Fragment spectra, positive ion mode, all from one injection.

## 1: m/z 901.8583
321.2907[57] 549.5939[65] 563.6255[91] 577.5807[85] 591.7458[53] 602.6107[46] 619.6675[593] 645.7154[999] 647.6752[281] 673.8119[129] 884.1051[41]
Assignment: Ion formula probably C59H113O5+. A better scan would help confirm this. Observed at 4395 s.

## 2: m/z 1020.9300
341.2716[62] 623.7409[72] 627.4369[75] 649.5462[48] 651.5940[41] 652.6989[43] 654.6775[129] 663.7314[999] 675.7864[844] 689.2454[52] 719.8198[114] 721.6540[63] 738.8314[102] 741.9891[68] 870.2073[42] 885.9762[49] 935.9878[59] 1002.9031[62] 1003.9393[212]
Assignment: Ion formula probably C67H122NO5+. Another ion of the same compound would help confirm this. Observed at 4434 s.

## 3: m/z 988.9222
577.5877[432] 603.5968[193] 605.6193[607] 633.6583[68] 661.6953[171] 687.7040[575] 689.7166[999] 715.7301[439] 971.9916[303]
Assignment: Ion formula probably C63H122NO6+. A better scan would help confirm this. Observed at 4409 s.

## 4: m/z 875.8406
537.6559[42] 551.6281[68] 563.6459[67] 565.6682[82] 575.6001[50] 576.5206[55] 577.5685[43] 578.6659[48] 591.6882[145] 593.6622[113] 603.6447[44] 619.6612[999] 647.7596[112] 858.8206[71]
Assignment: Composition C57H111O5+; not identified further. A better scan would help confirm this. Observed at 4425 s.

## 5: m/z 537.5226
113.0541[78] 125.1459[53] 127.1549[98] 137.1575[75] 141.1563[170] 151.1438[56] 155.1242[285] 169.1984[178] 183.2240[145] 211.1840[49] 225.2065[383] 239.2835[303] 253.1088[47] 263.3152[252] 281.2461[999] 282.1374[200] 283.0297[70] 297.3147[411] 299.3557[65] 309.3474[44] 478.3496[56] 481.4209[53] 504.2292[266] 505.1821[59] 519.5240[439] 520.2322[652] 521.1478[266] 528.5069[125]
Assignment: Ion formula probably C35H69O3+. Much of the strong signal is not assigned to this ion. Observed at 4416 s.

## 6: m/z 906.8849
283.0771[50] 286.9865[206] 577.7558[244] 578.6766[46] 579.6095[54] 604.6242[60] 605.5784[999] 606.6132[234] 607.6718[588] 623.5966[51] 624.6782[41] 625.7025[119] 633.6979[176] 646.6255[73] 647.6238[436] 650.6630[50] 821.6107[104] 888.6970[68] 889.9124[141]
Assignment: Ion formula probably C58H116NO5+. Observed at 4445 s.

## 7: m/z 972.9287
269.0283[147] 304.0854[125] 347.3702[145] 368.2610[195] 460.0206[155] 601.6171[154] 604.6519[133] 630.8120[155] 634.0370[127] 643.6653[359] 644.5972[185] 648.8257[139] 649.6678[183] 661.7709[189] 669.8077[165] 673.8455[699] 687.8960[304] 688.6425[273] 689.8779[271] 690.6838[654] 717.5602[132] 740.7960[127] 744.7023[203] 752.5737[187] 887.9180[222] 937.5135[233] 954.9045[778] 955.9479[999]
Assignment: Ion formula probably C63H122NO5+. Observed at 4432 s.

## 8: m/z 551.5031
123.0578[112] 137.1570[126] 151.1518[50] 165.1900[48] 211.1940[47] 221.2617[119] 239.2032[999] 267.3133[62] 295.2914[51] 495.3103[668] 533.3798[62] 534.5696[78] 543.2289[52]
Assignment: Composition C35H67O4+; not identified further. A better scan would help confirm this. Observed at 4406 s.

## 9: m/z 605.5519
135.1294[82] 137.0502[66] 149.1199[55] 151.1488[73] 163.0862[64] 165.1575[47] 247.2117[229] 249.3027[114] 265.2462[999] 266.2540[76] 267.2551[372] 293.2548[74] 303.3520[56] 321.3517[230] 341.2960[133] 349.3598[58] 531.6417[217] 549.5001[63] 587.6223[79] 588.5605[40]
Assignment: Composition C39H73O4+; not identified further. A better scan would help confirm this. Much of the strong signal is not assigned to this ion. Observed at 4392 s.

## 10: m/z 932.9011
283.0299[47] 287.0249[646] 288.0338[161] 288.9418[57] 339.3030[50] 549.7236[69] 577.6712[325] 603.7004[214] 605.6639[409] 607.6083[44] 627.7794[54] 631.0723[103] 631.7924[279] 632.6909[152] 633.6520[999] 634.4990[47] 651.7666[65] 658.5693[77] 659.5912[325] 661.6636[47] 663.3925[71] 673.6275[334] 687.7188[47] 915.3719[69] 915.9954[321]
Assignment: Ion formula probably C60H118NO5+. A better scan would help confirm this. Observed at 4424 s.

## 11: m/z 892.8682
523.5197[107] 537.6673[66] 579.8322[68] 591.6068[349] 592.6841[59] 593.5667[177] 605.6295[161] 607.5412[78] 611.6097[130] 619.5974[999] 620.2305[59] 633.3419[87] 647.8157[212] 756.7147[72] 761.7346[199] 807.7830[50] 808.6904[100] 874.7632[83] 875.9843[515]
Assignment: Ion formula probably C57H114NO5+. Observed at 4401 s.

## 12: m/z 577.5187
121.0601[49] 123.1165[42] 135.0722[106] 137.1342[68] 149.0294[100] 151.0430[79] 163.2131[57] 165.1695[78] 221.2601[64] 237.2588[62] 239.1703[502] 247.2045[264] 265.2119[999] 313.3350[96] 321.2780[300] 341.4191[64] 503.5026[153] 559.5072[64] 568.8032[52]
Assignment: Ion formula probably C37H69O4+. Observed at 4402 s.

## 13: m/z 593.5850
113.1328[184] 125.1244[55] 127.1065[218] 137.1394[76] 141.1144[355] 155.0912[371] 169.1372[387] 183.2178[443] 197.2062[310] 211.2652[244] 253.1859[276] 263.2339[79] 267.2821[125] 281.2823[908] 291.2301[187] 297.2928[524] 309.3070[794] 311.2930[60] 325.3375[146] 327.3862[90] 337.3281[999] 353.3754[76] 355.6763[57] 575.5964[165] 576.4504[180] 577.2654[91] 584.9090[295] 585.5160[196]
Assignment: Ion formula probably C39H77O3+. A better scan would help confirm this. Much of the strong signal is not assigned to this ion. Observed at 4419 s.

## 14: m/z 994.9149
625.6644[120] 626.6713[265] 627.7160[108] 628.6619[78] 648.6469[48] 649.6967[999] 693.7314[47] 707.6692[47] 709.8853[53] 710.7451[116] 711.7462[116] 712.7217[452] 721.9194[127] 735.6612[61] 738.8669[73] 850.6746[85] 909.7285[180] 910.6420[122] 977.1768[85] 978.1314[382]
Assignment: Ion formula probably C63H121NNaO5+. Another ion of the same compound would help confirm this. Observed at 4441 s.

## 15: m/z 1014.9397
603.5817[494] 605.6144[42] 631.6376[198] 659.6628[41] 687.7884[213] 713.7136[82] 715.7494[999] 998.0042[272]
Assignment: Ion formula probably C65H124NO6+. Observed at 4404 s.

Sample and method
Species: Homo sapiens
Instrument: LTQ Orbitrap Velos
Preparation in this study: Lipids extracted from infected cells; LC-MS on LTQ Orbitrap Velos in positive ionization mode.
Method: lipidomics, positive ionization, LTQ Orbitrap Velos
Strain: 2B4
Treatment: icSARS-CoV infection
Material: cells
Dose: MOI 5
Time: 72 h post-infection
Study: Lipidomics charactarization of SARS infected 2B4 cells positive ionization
